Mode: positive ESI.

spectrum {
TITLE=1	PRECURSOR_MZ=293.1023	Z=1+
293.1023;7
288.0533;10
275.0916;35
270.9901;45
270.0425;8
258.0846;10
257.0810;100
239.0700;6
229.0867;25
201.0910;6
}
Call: Mass differences fit H2O to 275.0916, 2 H2O to 257.0810, CH2O2 + H2O to 229.0867. [M+H]+ of C15H16O6, probably Altenuene, COc1cc(O)c2c(c1)C1=CC(O)C(O)CC1(C)OC2=O. RT 124 s.
Structure candidates for C15H16O6 [M+H]+, most likely first: Altenuene, COc1cc(O)c2c(c1)C1=CC(O)C(O)CC1(C)OC2=O 89% | none of these 11%

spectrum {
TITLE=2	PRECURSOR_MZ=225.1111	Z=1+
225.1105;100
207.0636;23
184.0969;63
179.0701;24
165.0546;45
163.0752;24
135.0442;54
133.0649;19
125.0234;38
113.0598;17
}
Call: Mass differences fit C2H6O to 179.0701. Low-mass fragments fit 125.0234 C6H5O3+, 113.0598 C6H9O2+. No confident formula. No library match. RT 112 s.

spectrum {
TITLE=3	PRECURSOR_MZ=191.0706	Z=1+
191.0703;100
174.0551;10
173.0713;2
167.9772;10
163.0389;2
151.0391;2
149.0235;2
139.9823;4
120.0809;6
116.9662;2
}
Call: Mass differences fit C2H4 to 163.0389, C3H6 to 149.0235. No confident formula. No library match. RT 129 s.

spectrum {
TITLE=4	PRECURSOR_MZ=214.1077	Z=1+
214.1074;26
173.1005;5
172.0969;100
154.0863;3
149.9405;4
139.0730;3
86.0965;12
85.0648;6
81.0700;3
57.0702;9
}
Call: Mass differences fit C2H2O to 172.0969. C10H16NO4+; most likely C10H15NO4 as [M+H]+. No structure assigned. RT 132 s.

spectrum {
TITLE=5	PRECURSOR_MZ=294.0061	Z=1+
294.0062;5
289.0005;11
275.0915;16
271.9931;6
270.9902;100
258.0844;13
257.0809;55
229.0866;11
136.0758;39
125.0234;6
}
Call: Low-mass fragments fit 125.0234 C6H5O3+. No confident formula. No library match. RT 109 s.

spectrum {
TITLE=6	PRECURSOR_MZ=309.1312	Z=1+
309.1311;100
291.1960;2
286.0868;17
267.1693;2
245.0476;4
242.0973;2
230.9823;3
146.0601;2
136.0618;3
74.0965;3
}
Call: The ion is C14H22NaO6+. A better scan would help confirm this. RT 128 s.

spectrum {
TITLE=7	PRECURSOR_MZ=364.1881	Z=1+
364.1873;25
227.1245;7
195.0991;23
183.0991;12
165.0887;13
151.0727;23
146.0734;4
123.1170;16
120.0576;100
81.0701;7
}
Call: C17H31ClNO5+; most likely C17H30ClNO5 as [M+H]+. No structure assigned. RT 132 s.
Structure candidates for C17H30ClNO5 [M+H]+, most likely first: CC1(C)CC(OC(=O)CCC(=O)OCCO)CC(C)(C)N1CCCl (in silico) 18% | none of these 82%

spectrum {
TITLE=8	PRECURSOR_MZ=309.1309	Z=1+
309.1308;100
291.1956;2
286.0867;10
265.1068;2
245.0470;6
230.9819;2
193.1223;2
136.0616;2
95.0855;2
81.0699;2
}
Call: The ion is C14H22NaO6+. A better scan would help confirm this. RT 105 s.

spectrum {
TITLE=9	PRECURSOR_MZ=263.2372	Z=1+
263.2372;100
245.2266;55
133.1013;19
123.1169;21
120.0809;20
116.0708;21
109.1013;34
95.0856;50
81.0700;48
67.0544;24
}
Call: Mass differences fit H2O to 245.2266. Low-mass fragments fit 123.1169 C9H15+, 109.1013 C8H13+, 95.0856 C7H11+, 81.0700 C6H9+, 67.0544 C5H7+. No confident formula. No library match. RT 111 s.

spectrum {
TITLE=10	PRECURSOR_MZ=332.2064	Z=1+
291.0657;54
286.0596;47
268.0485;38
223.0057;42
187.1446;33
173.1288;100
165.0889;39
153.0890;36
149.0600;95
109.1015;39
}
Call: Tentative composition C16H30NO6+. A better scan would help confirm this. Much of the strong signal is not assigned to this ion. RT 131 s.

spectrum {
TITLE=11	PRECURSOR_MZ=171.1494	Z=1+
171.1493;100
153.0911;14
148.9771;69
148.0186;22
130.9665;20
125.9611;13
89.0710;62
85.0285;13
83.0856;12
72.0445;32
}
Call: Tentative composition C9H19N2O+. RT 131 s.

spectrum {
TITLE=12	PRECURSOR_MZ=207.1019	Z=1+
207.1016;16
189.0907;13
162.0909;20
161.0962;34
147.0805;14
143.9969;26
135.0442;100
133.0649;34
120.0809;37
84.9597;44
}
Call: Mass differences fit H2O to 189.0907, CH2O2 to 161.0962, C2H4O2 to 147.0805. No confident formula. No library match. RT 131 s.

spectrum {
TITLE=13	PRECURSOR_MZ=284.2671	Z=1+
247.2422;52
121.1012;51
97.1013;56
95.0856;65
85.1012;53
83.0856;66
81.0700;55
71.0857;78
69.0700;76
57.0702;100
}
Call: Low-mass fragments fit 83.0856 C6H11+, 81.0700 C6H9+, 71.0857 C5H11+, 69.0700 C5H9+, 57.0702 C4H9+. No confident formula. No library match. RT 124 s.

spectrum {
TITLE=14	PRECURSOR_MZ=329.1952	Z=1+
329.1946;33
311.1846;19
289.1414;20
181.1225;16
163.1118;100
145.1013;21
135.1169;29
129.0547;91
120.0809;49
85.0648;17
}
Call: Mass differences fit H2O to 311.1846. Low-mass fragments fit 163.1118 C11H15O+, 145.1013 C11H13+, 135.1169 C10H15+, 129.0547 C6H9O3+, 120.0809 C8H10N+. Possible markers: 120.0809 (phenylalanine immonium). No confident formula. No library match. RT 109 s.

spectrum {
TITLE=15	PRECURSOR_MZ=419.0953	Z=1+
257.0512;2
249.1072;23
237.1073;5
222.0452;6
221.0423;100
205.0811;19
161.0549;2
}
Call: Tentative composition C18H20NaO10+. Another ion of the same compound would help confirm this. RT 117 s.

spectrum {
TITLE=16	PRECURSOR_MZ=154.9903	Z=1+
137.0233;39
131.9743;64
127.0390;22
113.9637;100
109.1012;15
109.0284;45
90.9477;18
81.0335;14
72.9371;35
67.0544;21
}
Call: Reads as iron adduct ion (FeC4H7N2O+). RT 103 s.

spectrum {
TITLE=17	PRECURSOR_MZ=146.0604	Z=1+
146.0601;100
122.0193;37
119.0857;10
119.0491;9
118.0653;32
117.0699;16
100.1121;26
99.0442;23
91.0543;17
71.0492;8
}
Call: Mass differences fit HCN to 119.0491, CO to 118.0653. Tentative composition C9H8NO+. RT 115 s.

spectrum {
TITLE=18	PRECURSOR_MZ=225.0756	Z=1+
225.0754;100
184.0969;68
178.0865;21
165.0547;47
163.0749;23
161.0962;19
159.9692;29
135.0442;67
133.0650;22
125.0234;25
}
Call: Mass differences fit C2H4O2 to 165.0547. C11H13O5+; most likely C11H12O5 as [M+H]+. No structure assigned. RT 128 s.

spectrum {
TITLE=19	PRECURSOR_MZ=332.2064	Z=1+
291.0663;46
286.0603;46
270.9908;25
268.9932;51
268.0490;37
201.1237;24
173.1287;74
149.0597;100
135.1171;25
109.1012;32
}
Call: Tentative composition C16H30NO6+. A better scan would help confirm this. RT 120 s.

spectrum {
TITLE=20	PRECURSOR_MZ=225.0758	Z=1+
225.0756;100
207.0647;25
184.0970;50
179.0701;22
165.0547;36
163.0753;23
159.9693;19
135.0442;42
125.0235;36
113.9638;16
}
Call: Mass differences fit H2O to 207.0647, CH2O2 to 179.0701, C2H4O2 to 165.0547. The ion is C11H13O5+. RT 117 s.

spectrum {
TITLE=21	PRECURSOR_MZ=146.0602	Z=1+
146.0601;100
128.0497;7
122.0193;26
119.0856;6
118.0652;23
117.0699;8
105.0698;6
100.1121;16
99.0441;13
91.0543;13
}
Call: Mass differences fit H2O to 128.0497, CO to 118.0652. Tentative composition C9H8NO+. RT 127 s.

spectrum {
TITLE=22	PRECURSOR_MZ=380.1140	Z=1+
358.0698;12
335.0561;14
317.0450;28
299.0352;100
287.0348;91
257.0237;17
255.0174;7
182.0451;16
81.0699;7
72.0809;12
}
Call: Mass differences fit C2H7N to 335.0561. Low-mass fragments fit 81.0699 C6H9+, 72.0809 C4H10N+. Candidate ion formulas, none certain: C16H23NNaO6S+, score 0.10. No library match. RT 106 s.

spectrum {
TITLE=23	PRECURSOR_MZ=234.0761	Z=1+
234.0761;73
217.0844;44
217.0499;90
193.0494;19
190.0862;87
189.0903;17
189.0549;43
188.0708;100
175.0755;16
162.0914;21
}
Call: Mass differences fit NH3 to 217.0499, CO2 to 190.0862, CH3NO to 189.0549, CH2O2 to 188.0708. The ion is C12H12NO4+. A better scan would help confirm this. RT 134 s.

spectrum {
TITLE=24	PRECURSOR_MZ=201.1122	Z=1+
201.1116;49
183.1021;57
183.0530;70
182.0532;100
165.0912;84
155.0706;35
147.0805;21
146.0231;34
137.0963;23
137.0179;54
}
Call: Mass differences fit H2O to 183.1021, 2 H2O to 165.0912, C2H6O to 155.0706, CH2O2 + H2O to 137.0963. C10H17O4+; most likely C10H16O4 as [M+H]+. No structure assigned. RT 110 s.

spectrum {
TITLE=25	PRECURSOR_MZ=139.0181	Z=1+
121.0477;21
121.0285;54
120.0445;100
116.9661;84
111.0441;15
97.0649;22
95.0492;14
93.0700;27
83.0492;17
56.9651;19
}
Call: No confident formula. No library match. RT 126 s.

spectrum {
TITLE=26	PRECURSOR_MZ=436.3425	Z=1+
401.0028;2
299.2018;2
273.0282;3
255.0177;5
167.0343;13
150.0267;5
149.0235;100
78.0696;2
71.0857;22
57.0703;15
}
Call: C26H46NO4+; most likely C26H42O4 as [M+NH4]+. No structure assigned. Class: Benzene and substituted derivatives. RT 127 s.
Structure candidates for C26H42O4 [M+NH4]+, most likely first: Dinonyl phthalate, CCCCCCCCCOC(=O)c1ccccc1C(=O)OCCCCCCCCC 11% | Octyl decyl phthalate, CCCCCCCCCCOC(=O)c1ccccc1C(=O)OCCCCCCCC 5% | 1-O-heptyl 2-O-undecyl benzene-1,2-dicarboxylate, CCCCCCCCCCCOC(=O)c1ccccc1C(=O)OCCCCCCC 4% | bis(2-ethylheptyl) benzene-1,2-dicarboxylate, CCCCCC(CC)COC(=O)c1ccccc1C(=O)OCC(CC)CCCCC 3% | none of these 77%

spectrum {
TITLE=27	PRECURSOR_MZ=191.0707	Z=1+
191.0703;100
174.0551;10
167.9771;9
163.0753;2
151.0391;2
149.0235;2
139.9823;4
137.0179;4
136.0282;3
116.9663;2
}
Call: Mass differences fit CO to 163.0753, C3H6 to 149.0235. Tentative composition C11H11O3+. A better scan would help confirm this. RT 118 s.

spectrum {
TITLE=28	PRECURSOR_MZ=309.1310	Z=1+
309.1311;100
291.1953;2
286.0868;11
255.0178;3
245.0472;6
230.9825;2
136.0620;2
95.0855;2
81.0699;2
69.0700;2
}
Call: The ion is C14H22NaO6+. A better scan would help confirm this. RT 116 s.

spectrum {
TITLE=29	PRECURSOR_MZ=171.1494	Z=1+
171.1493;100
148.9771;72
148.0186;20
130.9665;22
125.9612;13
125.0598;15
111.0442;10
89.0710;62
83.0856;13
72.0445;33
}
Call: Tentative composition C9H19N2O+. RT 121 s.

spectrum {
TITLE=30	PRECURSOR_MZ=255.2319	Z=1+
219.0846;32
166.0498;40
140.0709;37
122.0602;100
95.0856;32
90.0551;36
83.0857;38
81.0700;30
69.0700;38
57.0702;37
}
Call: The ion is C16H31O2+. Class: Fatty Acyls. RT 113 s.

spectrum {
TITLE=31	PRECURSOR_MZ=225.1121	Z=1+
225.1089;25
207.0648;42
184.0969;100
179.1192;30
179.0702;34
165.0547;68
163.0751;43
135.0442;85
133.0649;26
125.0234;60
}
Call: Mass differences fit C2H6O to 179.0702. C12H17O4+; most likely C12H16O4 as [M+H]+. No structure assigned. RT 127 s.

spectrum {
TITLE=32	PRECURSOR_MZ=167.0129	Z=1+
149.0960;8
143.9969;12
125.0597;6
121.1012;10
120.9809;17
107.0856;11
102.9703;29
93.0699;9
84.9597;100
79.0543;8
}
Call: Reads as inorganic or metal-containing ion. RT 125 s.

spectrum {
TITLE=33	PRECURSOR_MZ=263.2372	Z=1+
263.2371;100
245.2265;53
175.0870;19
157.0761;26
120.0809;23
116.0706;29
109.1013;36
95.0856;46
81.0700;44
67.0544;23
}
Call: Mass differences fit H2O to 245.2265. Low-mass fragments fit 109.1013 C8H13+, 95.0856 C7H11+, 81.0700 C6H9+, 67.0544 C5H7+. No confident formula. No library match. RT 122 s.

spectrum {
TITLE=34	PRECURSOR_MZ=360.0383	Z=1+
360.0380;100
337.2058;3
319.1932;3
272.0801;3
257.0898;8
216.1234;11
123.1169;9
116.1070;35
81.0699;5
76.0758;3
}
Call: Low-mass fragments fit 123.1169 C9H15+, 116.1070 C6H14NO+, 81.0699 C6H9+, 76.0758 C3H10NO+. No confident formula. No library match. RT 107 s.

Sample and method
Organism: Alternaria
Mass spectrometer: Q Exactive
Preparation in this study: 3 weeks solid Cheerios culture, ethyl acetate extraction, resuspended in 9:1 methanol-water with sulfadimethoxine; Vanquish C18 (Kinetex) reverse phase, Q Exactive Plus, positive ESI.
Extract: ethyl acetate
Material: fungal culture extract
Time: 3 weeks
Method: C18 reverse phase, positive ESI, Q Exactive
Data set: Chemical and Genetic Fungal Diversity
